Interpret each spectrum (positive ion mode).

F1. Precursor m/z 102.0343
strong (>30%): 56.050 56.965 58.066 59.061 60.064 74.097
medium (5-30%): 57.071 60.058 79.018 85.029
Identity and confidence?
No confident match or formula. Eluted at 559 s.

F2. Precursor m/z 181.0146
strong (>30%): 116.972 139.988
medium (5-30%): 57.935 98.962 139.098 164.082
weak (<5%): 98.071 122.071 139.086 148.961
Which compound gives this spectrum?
Reads as inorganic or metal-containing ion. (p = 0.80). Eluted at 554 s.

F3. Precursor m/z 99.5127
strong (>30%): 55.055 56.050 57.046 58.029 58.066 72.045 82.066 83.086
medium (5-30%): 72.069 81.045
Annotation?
Unknown. Eluted at 548 s.

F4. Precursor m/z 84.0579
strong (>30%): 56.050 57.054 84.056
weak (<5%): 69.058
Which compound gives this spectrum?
Ion C3H6N3+, likely [M+H]+ of C3H5N3; structure open. Eluted at 546 s.

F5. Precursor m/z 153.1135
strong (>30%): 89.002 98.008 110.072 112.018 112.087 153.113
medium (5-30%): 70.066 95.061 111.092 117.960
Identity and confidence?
Composition C7H13N4+; not identified further. Eluted at 556 s.

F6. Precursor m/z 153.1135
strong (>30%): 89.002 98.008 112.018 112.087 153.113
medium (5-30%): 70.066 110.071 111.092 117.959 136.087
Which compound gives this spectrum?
Precursor loses NH3 to 136.087. Tentative composition C7H13N4+. Eluted at 545 s.

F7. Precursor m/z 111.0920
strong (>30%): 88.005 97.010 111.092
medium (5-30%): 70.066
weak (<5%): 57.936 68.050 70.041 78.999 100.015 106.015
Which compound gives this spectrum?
Tentative composition C6H11N2+. This spectrum alone may not be enough to confirm it. Much of the strong signal is not assigned to this ion. Eluted at 549 s.

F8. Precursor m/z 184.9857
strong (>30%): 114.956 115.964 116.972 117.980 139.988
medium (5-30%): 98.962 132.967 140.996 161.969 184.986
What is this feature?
Reads as inorganic or metal-containing ion. (p = 0.80). Eluted at 543 s.

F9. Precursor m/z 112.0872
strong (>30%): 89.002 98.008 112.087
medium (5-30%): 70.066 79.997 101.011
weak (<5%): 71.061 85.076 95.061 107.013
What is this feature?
Ion C5H10N3+, likely [M+H]+ of C5H9N3; structure open. Much of the strong signal is not assigned to this ion. Eluted at 541 s.

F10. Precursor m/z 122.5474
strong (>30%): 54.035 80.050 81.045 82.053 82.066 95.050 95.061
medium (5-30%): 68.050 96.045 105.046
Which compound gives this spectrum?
Unassigned. Eluted at 547 s.

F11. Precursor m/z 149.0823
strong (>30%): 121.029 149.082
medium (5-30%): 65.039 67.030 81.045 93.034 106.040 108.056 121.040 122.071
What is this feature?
Precursor loses HCN to 122.071. Composition C7H9N4+; not identified further. (p = 1.00). Eluted at 557 s.

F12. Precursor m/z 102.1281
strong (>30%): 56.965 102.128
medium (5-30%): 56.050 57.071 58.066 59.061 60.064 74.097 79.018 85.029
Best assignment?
Precursor loses C2H4 to 74.097, C2H7N to 57.071. Tentative composition C6H16N+. Eluted at 556 s.

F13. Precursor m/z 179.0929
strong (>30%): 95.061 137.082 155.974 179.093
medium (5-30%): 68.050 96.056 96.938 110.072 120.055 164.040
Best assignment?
Precursor loses C2H2O to 137.082. Ion C8H11N4O+, likely [M+H]+ of C8H10N4O; structure open. This scan alone may not settle the call. (p = 0.85). Eluted at 548 s.

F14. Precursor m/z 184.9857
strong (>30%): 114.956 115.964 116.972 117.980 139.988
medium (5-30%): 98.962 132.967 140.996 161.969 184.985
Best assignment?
Reads as inorganic or metal-containing ion. (p = 0.80). Eluted at 554 s.

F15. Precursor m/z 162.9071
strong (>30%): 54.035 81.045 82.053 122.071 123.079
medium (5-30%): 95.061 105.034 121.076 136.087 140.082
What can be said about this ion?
Not annotated. Eluted at 548 s.

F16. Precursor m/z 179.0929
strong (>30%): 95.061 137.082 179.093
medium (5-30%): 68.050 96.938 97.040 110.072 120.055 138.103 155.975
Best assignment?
Precursor loses C2H2O to 137.082. Composition C8H11N4O+; not identified further. This scan alone may not settle the call. (p = 0.97). Eluted at 561 s.

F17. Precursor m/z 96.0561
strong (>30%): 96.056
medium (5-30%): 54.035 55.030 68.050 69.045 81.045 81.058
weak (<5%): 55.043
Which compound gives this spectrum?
Precursor loses HCN to 69.045. Tentative composition C4H6N3+. (p = 0.70). Eluted at 561 s.
Possible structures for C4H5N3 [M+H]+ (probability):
- 2-aminopyrimidine, Nc1ncccn1: 14%
- something else: 86%

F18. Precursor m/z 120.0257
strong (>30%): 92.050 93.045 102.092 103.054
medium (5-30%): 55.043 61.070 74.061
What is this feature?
Not annotated. Eluted at 552 s.

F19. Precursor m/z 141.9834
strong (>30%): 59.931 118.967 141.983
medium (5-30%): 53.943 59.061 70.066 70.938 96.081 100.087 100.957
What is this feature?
Reads as inorganic or metal-containing ion. This scan alone may not settle the call. (p = 0.78). Eluted at 546 s.

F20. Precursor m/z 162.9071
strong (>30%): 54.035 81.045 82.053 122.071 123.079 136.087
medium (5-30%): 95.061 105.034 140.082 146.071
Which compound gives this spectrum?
Unassigned. Eluted at 558 s.

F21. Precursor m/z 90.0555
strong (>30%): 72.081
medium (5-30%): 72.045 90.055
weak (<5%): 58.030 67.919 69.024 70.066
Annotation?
Composition C3H8NO2+; not identified further. Much of the strong signal is not assigned to this ion. Eluted at 559 s.

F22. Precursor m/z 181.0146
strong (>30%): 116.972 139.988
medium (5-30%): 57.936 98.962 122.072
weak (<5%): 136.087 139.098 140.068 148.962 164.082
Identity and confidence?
Reads as inorganic or metal-containing ion. (p = 0.80). Eluted at 543 s.

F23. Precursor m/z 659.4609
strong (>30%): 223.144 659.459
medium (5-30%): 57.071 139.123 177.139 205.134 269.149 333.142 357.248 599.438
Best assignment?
Tentative composition C36H64N2NaO7+. (p = 0.59). Eluted at 562 s.

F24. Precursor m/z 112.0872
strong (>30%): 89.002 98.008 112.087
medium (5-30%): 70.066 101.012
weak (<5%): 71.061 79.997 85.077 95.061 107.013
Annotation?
Ion C5H10N3+, likely [M+H]+ of C5H9N3; structure open. Much of the strong signal is not assigned to this ion. Eluted at 553 s.

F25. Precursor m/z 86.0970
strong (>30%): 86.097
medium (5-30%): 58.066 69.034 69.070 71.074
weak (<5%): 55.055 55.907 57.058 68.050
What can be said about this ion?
Precursor loses NH3 to 69.070, C2H4 to 58.066. Ion C5H12N+, likely [M+H]+ of C5H11N; structure open. (p = 0.76). Eluted at 543 s.

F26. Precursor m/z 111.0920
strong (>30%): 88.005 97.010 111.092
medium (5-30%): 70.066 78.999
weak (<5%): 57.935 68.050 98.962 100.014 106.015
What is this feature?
Tentative composition C6H11N2+. Possibly formed in the source. Much of the strong signal is not assigned to this ion. Eluted at 560 s.

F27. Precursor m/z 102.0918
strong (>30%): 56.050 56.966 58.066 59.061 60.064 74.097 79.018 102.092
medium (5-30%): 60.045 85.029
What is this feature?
Precursor loses CO to 74.097, C3H6 to 60.045, C2H6O to 56.050. Composition C5H12NO+; not identified further. Eluted at 561 s.

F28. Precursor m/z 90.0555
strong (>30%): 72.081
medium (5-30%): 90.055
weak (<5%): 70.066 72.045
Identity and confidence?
Composition C3H8NO2+; not identified further. Much of the strong signal is not assigned to this ion. Eluted at 547 s.

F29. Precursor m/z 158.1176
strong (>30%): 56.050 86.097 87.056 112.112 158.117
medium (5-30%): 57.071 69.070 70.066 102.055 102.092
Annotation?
Precursor loses CH2O2 to 112.112, C4H8 to 102.055. Ion C8H16NO2+, likely [M+H]+ of C8H15NO2; structure open. (p = 0.87). Eluted at 556 s.
Possible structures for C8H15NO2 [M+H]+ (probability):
- 2-(ethenylamino)-4-methylpentanoic acid, C=CNC(CC(C)C)C(=O)O: 13%
- 2-methyl-4-(2-methylpropyl)-1,3-oxazolidin-5-one, CC(C)CC1NC(C)OC1=O: 4%
- something else: 83%

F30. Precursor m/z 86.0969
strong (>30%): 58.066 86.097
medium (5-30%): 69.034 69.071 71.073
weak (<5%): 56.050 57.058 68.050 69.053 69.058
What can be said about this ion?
Precursor loses NH3 to 69.071, C2H4 to 58.066. Ion C5H12N+, likely [M+H]+ of C5H11N; structure open. (p = 0.78). Eluted at 554 s.

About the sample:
MS platform: Q Exactive Plus
State: OK
Setting: city: Binger
Material: backyard soil
Method: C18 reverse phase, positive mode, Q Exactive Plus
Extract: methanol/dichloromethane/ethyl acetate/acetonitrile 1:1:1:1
Title: Universtiy of Oklahoma USA soils 2019
Keywords: soil, citizen science
